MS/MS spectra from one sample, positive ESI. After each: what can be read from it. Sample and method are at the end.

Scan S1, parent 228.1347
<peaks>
#1 83.0581=113
#2 84.0443=248 [C4H6NO+]
#3 84.0806=435 [C5H10N+]
#4 84.9396=136
#5 85.0389=501 [C3H5N2O+]
#6 86.0965=669 [C5H12N+]
#7 88.9323=110
#8 90.9483=216
#9 95.0885=101
#10 96.0786=188
#11 108.9555=97
#12 113.0345=255 [C4H5N2O2+]
#13 113.1081=727 [C6H13N2+]
#14 115.0887=108
#15 137.0477=106 [C7H7NO2+•]
#16 138.0676=103 [C8H10O2+•]
#17 141.1027=1000 [C7H13N2O+ (C3H5NO2 lost)]
#18 142.1074=147
#19 145.9313=191
#20 158.1082=99
#21 163.9409=168
#22 167.1226=97
#23 169.0934=209
#24 180.1107=271
#25 183.1487=110
#26 207.0892=120
#27 211.1099=513
#28 215.0287=99
</peaks>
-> Tentative composition C10H18N3O3+. tR 1.5 min.
Possible structures for C10H17N3O3 [M+H]+ (probability): 0.15 CC(C)CC1NC(=O)C(CC(N)=O)NC1=O; 0.12 Cordycedipeptide A, CCC(C)C1NC(=O)C(CC(N)=O)NC1=O; 0.73 other

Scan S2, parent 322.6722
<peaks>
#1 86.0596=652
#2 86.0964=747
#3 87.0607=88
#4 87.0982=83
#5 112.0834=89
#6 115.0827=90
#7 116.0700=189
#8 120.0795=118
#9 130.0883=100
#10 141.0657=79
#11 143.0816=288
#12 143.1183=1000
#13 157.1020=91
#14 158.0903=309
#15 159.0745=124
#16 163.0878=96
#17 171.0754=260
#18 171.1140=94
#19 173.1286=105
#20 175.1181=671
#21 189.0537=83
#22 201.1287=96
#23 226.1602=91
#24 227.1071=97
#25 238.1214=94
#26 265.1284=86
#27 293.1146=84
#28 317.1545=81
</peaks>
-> Small ions: 116.0700 C5H10NO2+, 86.0964 C5H12N+, 86.0596 C4H8NO+. tR 1.5 min.

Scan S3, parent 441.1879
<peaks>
#1 82.0639=86
#2 84.0452=71 [C4H6NO+]
#3 86.0958=98 [C5H12N+]
#4 116.0713=128 [C5H10NO2+]
#5 129.1031=57 [C6H13N2O+]
#6 130.0491=84 [C5H8NO3+]
#7 136.0745=108
#8 147.0754=327
#9 169.0658=49
#10 169.1329=112 [C9H17N2O+]
#11 197.1251=60
#12 216.1234=90 [C10H18NO4+]
#13 227.1017=227 [C10H15N2O4+]
#14 229.1321=50
#15 230.1114=74
#16 231.1448=60
#17 242.0988=57
#18 244.1300=1000
#19 245.1331=97
#20 260.0943=61
#21 262.1082=68 [C14H16NO4+]
#22 264.1262=67
#23 279.1319=105
#24 280.1191=454 [C14H18NO5+]
#25 281.1205=116
#26 357.1450=195 [C19H21N2O5+ (CH8O4 lost)]
#27 405.1673=290 [C20H25N2O7+ (2 H2O lost)]
#28 406.1707=100
</peaks>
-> C20H29N2O9+; most likely C20H28N2O9 as [M+H]+. No structure assigned. Class: Carboxylic acids and derivatives. A better scan would help confirm this. tR 1.3 min.
Possible structures for C20H28N2O9 [M+H]+ (probability): 0.06 O=C(CNC(Cc1ccc(O)cc1)C(=O)N1CCCC1C(=O)O)C(O)C(O)C(O)CO (in silico); 0.05 O=C(O)C1CCCN1C(=O)C(Cc1ccc(O)cc1)NCC1(O)OC(CO)C(O)C1O (in silico); 0.89 other

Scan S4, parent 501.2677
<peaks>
#1 86.0957=549 [C5H12N+]
#2 87.0559=206 [C3H7N2O+]
#3 116.0707=281 [C5H10NO2+]
#4 150.0897=292 [C7H10N4+•]
#5 155.0811=188 [C7H11N2O2+]
#6 157.1334=469 [C8H17N2O+]
#7 185.1282=360 [C9H17N2O2+]
#8 187.1087=337 [C8H15N2O3+]
#9 198.1093=183 [C5H16N3O5+]
#10 203.1020=1000 [C8H15N2O4+]
#11 207.1103=226
#12 213.0870=236
#13 216.1228=865 [C10H18NO4+]
#14 225.1241=236 [C11H17N2O3+]
#15 228.1327=189 [C8H16N6O2+•]
#16 229.1311=124
#17 235.1072=215 [C12H15N2O3+]
#18 241.0811=543 [C10H13N2O5+]
#19 247.1084=229 [C13H15N2O3+]
#20 253.1221=242 [C17H17O2+]
#21 279.1326=546
#22 283.0921=647 [C12H15N2O6+]
#23 283.1284=137 [C13H19N2O5+]
#24 299.1354=156 [C12H19N4O5+]
#25 300.1237=292
#26 307.1292=347 [C15H19N2O5+]
#27 421.2065=142
#28 452.2081=125
</peaks>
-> C21H37N6O8+; most likely C21H36N6O8 as [M+H]+. No structure assigned. Class: Polypeptides. A better scan would help confirm this. tR 1.4 min.

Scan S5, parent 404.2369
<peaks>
#1 82.0639=164
#2 84.0802=224 [C5H10N+]
#3 85.0831=109
#4 86.0962=332 [C5H12N+]
#5 110.0683=109
#6 127.0862=149 [C6H11N2O+]
#7 141.1024=116 [C7H13N2O+]
#8 143.1159=110
#9 171.1123=137 [C8H15N2O2+]
#10 186.0896=89
#11 189.0907=87 [C12H13O2+]
#12 195.1501=1000 [C11H19N2O+]
#13 196.1564=263
#14 213.1239=275 [C10H17N2O3+]
#15 221.1281=154 [C12H17N2O2+]
#16 223.1479=384 [C17H19+]
#17 224.1436=137 [C16H18N+]
#18 225.1587=274 [C12H21N2O2+]
#19 232.1355=144
#20 244.1304=137
#21 249.1405=96
#22 320.1998=649
#23 321.1967=214
#24 323.1437=120
#25 332.1972=133 [C18H26N3O3+ (H8O4 lost)]
#26 350.2024=201
#27 368.2172=154 [C18H30N3O5+ (2 H2O lost)]
#28 387.2311=134
</peaks>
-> Tentative composition C18H34N3O7+. A better scan would help confirm this. tR 1.3 min.

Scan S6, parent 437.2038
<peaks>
#1 82.0650=23
#2 91.0544=53 [C7H7+]
#3 110.0710=27
#4 114.0529=28
#5 116.0709=44 [C5H10NO2+]
#6 126.0574=23
#7 136.0754=748 [C8H10NO+]
#8 137.0775=34
#9 203.1029=1000 [C8H15N2O4+]
#10 204.1069=50
#11 207.1129=202 [C11H15N2O2+]
#12 209.1160=20
#13 227.1125=25
#14 229.1328=39
#15 244.0959=36
#16 244.1282=34
#17 257.0875=25
#18 257.1262=28
#19 259.1411=28
#20 262.1064=43 [C14H16NO4+]
#21 279.1357=22
#22 280.1181=119 [C14H18NO5+]
#23 354.1815=80
#24 357.1491=56
#25 359.1555=25
#26 366.1838=31
#27 405.1656=59
</peaks>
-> C20H29N4O7+; most likely C20H28N4O7 as [M+H]+. No structure assigned. tR 1.4 min.
Possible structures for C20H28N4O7 [M+H]+ (probability): 0.21 CC(N)C(=O)NC(Cc1ccc(O)cc1)C(=O)N1CCCC1C(=O)NC(CO)C(=O)O (in silico); 0.79 other

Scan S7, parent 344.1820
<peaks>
#1 84.0440=244 [C4H6NO+]
#2 84.0801=75 [C5H10N+]
#3 86.0957=172 [C5H12N+]
#4 102.0547=436 [C4H8NO2+]
#5 103.0535=36
#6 110.0701=145
#7 116.0707=1000 [C5H10NO2+]
#8 120.0795=38
#9 127.0862=79 [C6H11N2O+]
#10 129.1012=79
#11 130.0473=39
#12 138.0914=65 [C8H12NO+]
#13 155.0817=68 [C7H11N2O2+]
#14 156.1006=48
#15 181.0971=141 [C9H13N2O2+]
#16 183.1114=60
#17 183.1499=39
#18 187.1068=169 [C8H15N2O3+]
#19 201.1230=786 [C9H17N2O3+]
#20 202.1276=73
#21 209.0937=113 [C13H11N3+•]
#22 227.1031=515 [C10H15N2O4+]
#23 228.1041=96
#24 229.1192=250 [C10H17N2O4+]
#25 244.1298=72 [C10H18N3O4+]
#26 244.1660=39
#27 283.1634=33
#28 322.1784=49
</peaks>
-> [M+H]+ of C15H25N3O6; a weak lead is Val-Glu-Pro, CC(C)C(N)C(=O)NC(CCC(=O)O)C(=O)N1CCCC1C(=O)O or something close to it. Class: Carboxylic acids and derivatives. tR 1.2 min.
Possible structures for C15H25N3O6 [M+H]+ (probability): 0.61 Val-Glu-Pro, CC(C)C(N)C(=O)NC(CCC(=O)O)C(=O)N1CCCC1C(=O)O; 0.07 Glu-Val-Pro, CC(C)C(NC(=O)C(N)CCC(=O)O)C(=O)N1CCCC1C(=O)O; 0.32 other

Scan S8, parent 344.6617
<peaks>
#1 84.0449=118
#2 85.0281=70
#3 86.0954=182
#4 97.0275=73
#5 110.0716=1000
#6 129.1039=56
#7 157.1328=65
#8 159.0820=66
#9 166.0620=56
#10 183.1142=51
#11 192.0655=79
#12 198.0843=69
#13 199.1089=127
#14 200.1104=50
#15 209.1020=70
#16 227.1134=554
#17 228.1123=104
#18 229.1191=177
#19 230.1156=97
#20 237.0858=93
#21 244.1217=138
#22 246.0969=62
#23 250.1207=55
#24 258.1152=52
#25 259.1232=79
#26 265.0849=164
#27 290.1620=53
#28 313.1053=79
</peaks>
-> Small ions: 85.0281 C4H5O2+, 84.0449 C4H6NO+. tR 1.7 min.

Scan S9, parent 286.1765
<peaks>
#1 84.0471=156
#2 84.0797=417
#3 84.9588=122
#4 86.0964=1000 [C5H12N+]
#5 87.0979=122
#6 91.0510=84 [C2H7N2O2+]
#7 110.0687=161
#8 114.0920=135 [C6H12NO+]
#9 116.0688=90
#10 129.0737=89
#11 129.1073=156
#12 152.1116=104
#13 168.1156=116
#14 175.1199=162
#15 176.1150=107
#16 179.0889=95
#17 182.1320=87
#18 183.1501=848 [C10H19N2O+]
#19 184.1517=149
#20 185.1075=92 [C12H13N2+]
#21 189.1223=195 [C8H17N2O3+ (C5H7NO lost)]
#22 195.0810=84
#23 229.9536=119
#24 232.0858=84
#25 234.1624=87
#26 235.1680=98
#27 236.0647=110
#28 243.1317=89
</peaks>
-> C13H24N3O4+; most likely C13H23N3O4 as [M+H]+. No structure assigned. A better scan would help confirm this. tR 1.3 min.
Possible structures for C13H23N3O4 [M+H]+ (probability): 0.18 CC(C)CC(N)C(=O)NCC(=O)N1CCCC1C(=O)O; 0.10 Ile-Gly-Pro, CCC(C)C(N)C(=O)NCC(=O)N1CCCC1C(=O)O; 0.07 Gly-Leu-Pro, CC(C)CC(NC(=O)CN)C(=O)N1CCCC1C(=O)O; 0.04 Gly-Ile-Pro, CCC(C)C(NC(=O)CN)C(=O)N1CCCC1C(=O)O; 0.03 Val-Ala-Pro, CC(NC(=O)C(N)C(C)C)C(=O)N1CCCC1C(=O)O; 0.58 other

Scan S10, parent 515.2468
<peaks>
#1 86.0606=166 [C4H8NO+]
#2 86.0953=349
#3 102.0537=144
#4 127.0823=132
#5 130.0493=355 [C5H8NO3+]
#6 141.1005=166
#7 148.0614=269
#8 155.0795=560 [C5H9N5O+•]
#9 170.1176=121 [C9H16NO2+]
#10 171.1532=141
#11 186.1241=358 [C8H16N3O2+]
#12 187.0689=105 [C5H9N5O3+•]
#13 197.1295=298 [C10H17N2O2+]
#14 205.0828=180
#15 213.0859=241
#16 215.1405=784 [C13H17N3+•]
#17 225.1207=253
#18 226.1248=134
#19 241.0846=225
#20 243.1303=114 [C6H19N4O6+]
#21 259.0875=262
#22 269.1272=125
#23 284.1218=127
#24 291.1731=139 [C19H21N3+•]
#25 302.1322=1000
#26 303.1343=109
#27 307.1252=125 [C10H19N4O7+]
#28 432.9094=105
</peaks>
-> C21H35N6O9+; most likely C21H34N6O9 as [M+H]+. No structure assigned. A better scan would help confirm this. tR 1.7 min.
Possible structures for C21H34N6O9 [M+H]+ (probability): 0.15 CC(C)C(NC(=O)C(N)CC(N)=O)C(=O)N1CCCC1C(=O)NCC(=O)NC(CCC(=O)O)C(=O)O (in silico); 0.85 other

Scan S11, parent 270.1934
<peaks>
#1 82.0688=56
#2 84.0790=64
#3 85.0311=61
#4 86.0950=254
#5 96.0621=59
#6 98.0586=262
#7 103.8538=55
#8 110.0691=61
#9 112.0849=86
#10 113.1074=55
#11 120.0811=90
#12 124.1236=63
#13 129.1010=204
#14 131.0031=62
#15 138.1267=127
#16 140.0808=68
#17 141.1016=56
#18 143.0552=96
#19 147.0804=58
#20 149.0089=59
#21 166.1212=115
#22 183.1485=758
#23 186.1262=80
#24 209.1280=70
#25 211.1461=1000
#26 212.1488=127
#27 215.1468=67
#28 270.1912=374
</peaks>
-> Tentative composition C12H24N5O2+. A better scan would help confirm this. tR 1.6 min.

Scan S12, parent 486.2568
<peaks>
#1 86.0953=422
#2 130.0497=280 [C5H8NO3+]
#3 132.0622=142
#4 138.0689=219
#5 143.1150=158
#6 169.0992=427
#7 171.1122=142 [C8H15N2O2+]
#8 187.1082=1000 [C8H15N2O3+]
#9 204.0984=137 [C7H14N3O4+]
#10 208.0940=183
#11 215.1381=171 [C10H19N2O3+]
#12 225.1266=204 [C16H17O+]
#13 235.1143=183
#14 238.1396=125 [C8H20N3O5+]
#15 245.1124=911 [C10H17N2O5+]
#16 246.1162=160
#17 268.0586=130 [C12H12O7+•]
#18 269.1016=122 [C13H17O6+]
#19 275.2137=137
#20 280.1184=135 [C14H18NO5+]
#21 290.1163=153 [C16H18O5+•]
#22 301.1837=125
#23 320.1521=153 [C20H20N2O2+•]
#24 338.0795=122
#25 375.1994=127
#26 391.2283=155
#27 419.1574=186
#28 478.2330=168
</peaks>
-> Tentative composition C21H36N5O8+. A better scan would help confirm this. tR 1.6 min.

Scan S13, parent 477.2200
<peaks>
#1 84.0438=138 [C4H6NO+]
#2 86.0942=119
#3 102.0544=125 [C4H8NO2+]
#4 110.0719=221 [C5H8N3+]
#5 118.0847=231
#6 140.0711=154 [C7H10NO2+]
#7 150.0898=144 [C7H10N4+•]
#8 155.0883=117
#9 164.1071=151 [C10H14NO+]
#10 168.0652=173 [C8H10NO3+]
#11 183.1140=362
#12 185.0919=126 [C8H13N2O3+]
#13 203.1023=1000 [C8H15N2O4+]
#14 204.1016=145 [C12H14NO2+]
#15 213.0839=237 [C4H13N4O6+]
#16 216.1222=156 [C10H18NO4+]
#17 229.1202=411 [C13H15N3O+•]
#18 230.1251=138
#19 231.0991=466 [C12H13N3O2+•]
#20 232.1011=140
#21 242.1032=123 [C11H16NO5+]
#22 249.0865=197 [C12H13N2O4+]
#23 279.1369=128 [C17H17N3O+•]
#24 306.1465=162 [C17H22O5+•]
#25 311.1944=128
#26 337.1432=129
#27 381.1649=114 [C18H25N2O7+ (CH8N2O3 lost)]
#28 474.2331=109
</peaks>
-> C19H33N4O10+; most likely C19H32N4O10 as [M+H]+. No structure assigned. A better scan would help confirm this. tR 1.4 min.

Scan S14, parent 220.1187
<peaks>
#1 80.9802=102
#2 84.0819=167
#3 85.0654=104 [C5H9O+]
#4 86.0968=365 [C5H12N+]
#5 87.0975=133
#6 90.0541=534 [C3H8NO2+]
#7 91.0557=157
#8 95.0470=124
#9 98.0224=199
#10 103.0541=141 [C8H7+]
#11 110.0702=697
#12 120.0811=1000 [C8H10N+]
#13 122.0577=122
#14 124.0778=259
#15 130.0649=311 [C9H8N+ (H10O5 lost)]
#16 130.0913=116
#17 131.0035=185
#18 132.0424=163
#19 136.0725=187
#20 139.9963=137
#21 140.0824=96
#22 143.9809=106
#23 146.0062=94
#24 149.0142=98
#25 156.0766=390
#26 157.0733=153
#27 183.1099=124
#28 220.1156=100 [C9H18NO5+ (precursor)]
</peaks>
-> Tentatively pantothenic acid, CC(C)(CO)C(O)C(=O)NCCC(=O)O (C9H17NO5, [M+H]+). tR 1.3 min.
Possible structures for C9H17NO5 [M+H]+ (probability): 0.58 pantothenic acid, CC(C)(CO)C(O)C(=O)NCCC(=O)O; 0.42 other

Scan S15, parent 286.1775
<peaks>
#1 84.0469=147
#2 84.0809=598 [C5H10N+]
#3 86.0967=1000 [C5H12N+]
#4 87.0553=152 [C3H7N2O+]
#5 91.0540=151 [C7H7+]
#6 95.0591=144
#7 96.0630=142
#8 97.0742=185
#9 110.0714=657 [C5H8N3+]
#10 112.0226=121
#11 112.0858=218
#12 115.0831=123
#13 116.0733=307
#14 129.1020=310 [C6H13N2O+]
#15 130.0871=194 [C6H12NO2+]
#16 143.1185=151 [C7H15N2O+]
#17 147.1171=149 [C11H15+]
#18 153.0621=139
#19 156.0803=152 [C11H10N+]
#20 164.0767=102
#21 169.0965=111 [C8H13N2O2+]
#22 173.0896=118
#23 175.1217=128
#24 183.1475=697
#25 185.1627=142
#26 189.1244=244 [C8H17N2O3+ (C5H7NO lost)]
#27 212.1232=144
#28 253.1687=109
</peaks>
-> C13H24N3O4+; most likely C13H23N3O4 as [M+H]+. No structure assigned. A better scan would help confirm this. tR 1.3 min.

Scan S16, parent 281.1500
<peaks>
#1 84.0436=110 [C4H6NO+]
#2 84.0801=569 [C5H10N+]
#3 86.0967=474 [C5H12N+]
#4 87.0297=110
#5 87.0424=94
#6 91.0538=232 [C7H7+]
#7 102.0545=154 [C4H8NO2+]
#8 107.0497=431 [C7H7O+]
#9 110.0708=412
#10 112.0871=103
#11 120.0834=146
#12 129.1032=218 [C6H13N2O+]
#13 135.0981=96
#14 136.0759=1000 [C8H10NO+]
#15 137.0780=247
#16 141.1028=125 [C7H13N2O+]
#17 146.0607=208 [C9H8NO+]
#18 147.0421=108
#19 151.0192=122
#20 158.0919=144
#21 163.0892=132
#22 165.0529=495
#23 173.0736=121
#24 175.1194=104
#25 182.0850=165
#26 183.0890=97
#27 183.1119=130 [C9H15N2O2+ (C5H6O2 lost)]
#28 264.1420=98
</peaks>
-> Tentative composition C14H21N2O4+. tR 1.3 min.

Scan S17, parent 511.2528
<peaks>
#1 86.0966=101 [C5H12N+]
#2 120.0793=95
#3 127.0868=1000 [C6H11N2O+]
#4 128.0899=115
#5 155.0813=567 [C7H11N2O2+]
#6 164.1095=256
#7 187.1082=521 [C8H15N2O3+]
#8 194.1204=174
#9 196.1351=140
#10 212.1296=180 [C14H16N2+•]
#11 221.1281=96 [C12H17N2O2+]
#12 230.1388=402
#13 231.1389=94 [C15H19O2+]
#14 244.1256=136 [C5H18N5O6+]
#15 250.1208=166
#16 278.1527=221
#17 306.1438=269 [C15H20N3O4+]
#18 310.1295=95 [C15H20NO6+]
#19 312.1235=111
#20 325.1530=94 [C19H21N2O3+]
#21 357.1747=338
#22 420.1749=126
#23 425.2029=305 [C19H29N4O7+ (C3H6N2O lost)]
#24 426.2134=109
#25 438.1891=140 [C20H28N3O8+ (C2H7N3 lost)]
#26 454.2315=135 [C20H32N5O7+ (C2H3NO lost)]
#27 455.2161=171 [C20H31N4O8+ (C2H4N2 lost)]
#28 511.2504=232 [C22H35N6O8+ (precursor)]
</peaks>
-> [M+H]+ of C22H34N6O8; a weak lead is CC(NC(=O)C1CCCN1C(=O)CNC(=O)C1CC(O)CN1C(=O)C1CCCN1C(=O)CN)C(=O)O or something close to it. tR 1.1 min.
Possible structures for C22H34N6O8 [M+H]+ (probability): 0.67 CC(NC(=O)C1CCCN1C(=O)CNC(=O)C1CC(O)CN1C(=O)C1CCCN1C(=O)CN)C(=O)O; 0.33 other

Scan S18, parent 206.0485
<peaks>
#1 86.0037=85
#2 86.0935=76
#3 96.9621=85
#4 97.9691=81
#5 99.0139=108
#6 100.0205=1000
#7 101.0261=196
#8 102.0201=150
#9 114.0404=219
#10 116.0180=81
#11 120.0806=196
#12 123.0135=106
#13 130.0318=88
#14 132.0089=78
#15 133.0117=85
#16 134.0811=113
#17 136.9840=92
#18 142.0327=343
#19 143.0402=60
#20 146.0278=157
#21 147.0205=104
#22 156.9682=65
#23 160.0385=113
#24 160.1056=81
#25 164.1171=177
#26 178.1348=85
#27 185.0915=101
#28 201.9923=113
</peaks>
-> Tentative composition C7H12NO4S+. tR 1.7 min.

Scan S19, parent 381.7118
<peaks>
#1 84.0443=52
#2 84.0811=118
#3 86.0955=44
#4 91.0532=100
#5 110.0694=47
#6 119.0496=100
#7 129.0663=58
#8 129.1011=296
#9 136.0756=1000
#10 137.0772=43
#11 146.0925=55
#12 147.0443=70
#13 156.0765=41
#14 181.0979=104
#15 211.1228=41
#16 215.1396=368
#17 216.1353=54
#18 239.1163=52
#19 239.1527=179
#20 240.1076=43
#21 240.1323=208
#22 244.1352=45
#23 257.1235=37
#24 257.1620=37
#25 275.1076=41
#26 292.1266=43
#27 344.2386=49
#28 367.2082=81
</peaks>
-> Small ions: 84.0811 C5H10N+, 84.0443 C4H6NO+. tR 1.6 min.

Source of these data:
Species: Cutibacterium acnes
Mass spectrometer: maXis
Preparation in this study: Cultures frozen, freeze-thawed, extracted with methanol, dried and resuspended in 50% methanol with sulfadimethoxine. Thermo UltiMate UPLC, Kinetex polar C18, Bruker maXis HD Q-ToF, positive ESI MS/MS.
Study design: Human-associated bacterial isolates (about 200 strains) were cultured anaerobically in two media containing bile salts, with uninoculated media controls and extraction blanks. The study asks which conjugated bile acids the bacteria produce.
Time: 72 h anaerobic incubation
Extract: methanol
Material: bacterial culture
Medium: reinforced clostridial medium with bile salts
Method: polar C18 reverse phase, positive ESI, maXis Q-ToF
Strain: Propionibacterium acnes HL027PA1
Study: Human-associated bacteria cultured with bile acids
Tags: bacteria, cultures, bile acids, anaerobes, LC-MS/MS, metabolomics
